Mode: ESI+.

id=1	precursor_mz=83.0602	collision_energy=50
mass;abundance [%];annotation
41.0318;7;
42.0338;30;C2H4N+ loss of C2H3N
69.3433;7;
83.0602;100;C4H7N2+ precursor
//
Tentative composition C4H7N2+. Possibly formed in the source. Elutes at 672 s.

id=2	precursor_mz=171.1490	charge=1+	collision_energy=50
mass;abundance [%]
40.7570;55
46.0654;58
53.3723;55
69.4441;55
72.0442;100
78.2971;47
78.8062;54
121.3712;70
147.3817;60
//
Ion formula C9H19N2O+; adduct and structure open. This scan alone may not settle the call. Much of the strong signal is not assigned to this ion. Elutes at 672 s.

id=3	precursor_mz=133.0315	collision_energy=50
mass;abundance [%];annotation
61.0106;90;C2H5S+ loss of C3H4O2
71.2093;21;
87.0263;100;C4H7S+ loss of CH2O2
87.0995;25;
106.2345;22;
//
Ion formula C5H9O2S+; adduct and structure open. Elutes at 672 s.

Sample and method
Mass spectrometer: Thermo Orbitrap Exploris 240
Run type: blank
Run details: material: Bacterial cells
Data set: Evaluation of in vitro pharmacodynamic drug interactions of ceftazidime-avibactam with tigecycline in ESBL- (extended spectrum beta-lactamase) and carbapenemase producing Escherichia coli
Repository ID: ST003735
